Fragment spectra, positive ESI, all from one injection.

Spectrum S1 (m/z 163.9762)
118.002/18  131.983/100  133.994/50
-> Reads as inorganic or metal-containing ion. This scan alone may not settle the call. Estimated probability 0.69. tR 1063 s.

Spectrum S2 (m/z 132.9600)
88.969/100 [C2HO2S+]  101.062/25
-> Best ion formula, uncertain: C3HO4S+. Estimated probability 0.60. tR 1052 s.
Ranked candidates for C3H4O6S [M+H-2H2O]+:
  sulfopyruvate, O=C(O)C(=O)CS(=O)(=O)O (0.30)
  something else (0.70)

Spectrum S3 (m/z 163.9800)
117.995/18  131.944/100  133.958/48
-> Reads as inorganic or metal-containing ion. This scan alone may not settle the call. Estimated probability 0.78. tR 1070 s.

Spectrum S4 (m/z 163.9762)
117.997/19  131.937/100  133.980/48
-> Reads as inorganic or metal-containing ion. This scan alone may not settle the call. Estimated probability 0.71. tR 1061 s.

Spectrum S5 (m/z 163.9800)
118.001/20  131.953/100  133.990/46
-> Reads as iron adduct ion (FeC6H6NO+). This scan alone may not settle the call. Estimated probability 0.89. tR 1059 s.

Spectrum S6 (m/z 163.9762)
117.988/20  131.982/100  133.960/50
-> Reads as inorganic or metal-containing ion. This scan alone may not settle the call. Estimated probability 0.71. tR 1067 s.

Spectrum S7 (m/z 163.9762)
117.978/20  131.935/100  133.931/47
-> Reads as inorganic or metal-containing ion. This scan alone may not settle the call. Estimated probability 0.68. tR 1054 s.

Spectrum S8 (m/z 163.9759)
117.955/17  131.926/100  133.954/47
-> Reads as inorganic or metal-containing ion. This scan alone may not settle the call. Estimated probability 0.66. tR 1065 s.

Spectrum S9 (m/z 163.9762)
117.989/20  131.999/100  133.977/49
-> Reads as inorganic or metal-containing ion. This scan alone may not settle the call. Estimated probability 0.75. tR 1058 s.

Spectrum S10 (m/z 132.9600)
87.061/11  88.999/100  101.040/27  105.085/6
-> Reads as inorganic or metal-containing ion. This scan alone may not settle the call. Estimated probability 0.78. tR 1060 s.

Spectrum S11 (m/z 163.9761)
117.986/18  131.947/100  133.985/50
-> Reads as inorganic or metal-containing ion. This scan alone may not settle the call. Estimated probability 0.69. tR 1062 s.

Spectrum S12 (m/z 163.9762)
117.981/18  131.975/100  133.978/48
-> Reads as inorganic or metal-containing ion. This scan alone may not settle the call. Estimated probability 0.65. tR 1068 s.

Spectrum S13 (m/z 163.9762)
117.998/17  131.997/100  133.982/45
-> Reads as inorganic or metal-containing ion. This scan alone may not settle the call. Estimated probability 0.71. tR 1060 s.

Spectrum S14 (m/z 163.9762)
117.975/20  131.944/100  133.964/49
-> Reads as inorganic or metal-containing ion. This scan alone may not settle the call. Estimated probability 0.70. tR 1052 s.

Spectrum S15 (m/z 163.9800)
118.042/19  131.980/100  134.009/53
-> Reads as inorganic or metal-containing ion. This scan alone may not settle the call. Estimated probability 0.78. tR 1055 s.

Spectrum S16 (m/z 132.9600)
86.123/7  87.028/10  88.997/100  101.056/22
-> Reads as inorganic or metal-containing ion. This scan alone may not settle the call. Estimated probability 0.78. tR 1066 s.

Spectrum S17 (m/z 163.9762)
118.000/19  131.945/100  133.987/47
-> Reads as inorganic or metal-containing ion. This scan alone may not settle the call. Estimated probability 0.57. tR 1066 s.

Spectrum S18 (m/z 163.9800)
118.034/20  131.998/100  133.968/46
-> Reads as inorganic or metal-containing ion. This scan alone may not settle the call. Estimated probability 0.78. tR 1057 s.

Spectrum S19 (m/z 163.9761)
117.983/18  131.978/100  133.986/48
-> Reads as inorganic or metal-containing ion. This scan alone may not settle the call. Estimated probability 0.71. tR 1064 s.

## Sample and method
Organism: Homo sapiens
Acquired on: LTQ Orbitrap Velos (Thermo Scientific)
Study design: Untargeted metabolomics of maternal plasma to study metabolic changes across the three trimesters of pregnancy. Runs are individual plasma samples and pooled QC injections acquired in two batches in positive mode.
Material: maternal plasma
Data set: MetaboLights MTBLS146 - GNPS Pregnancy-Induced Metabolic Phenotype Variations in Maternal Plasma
Keywords: Homo sapiens
Accession: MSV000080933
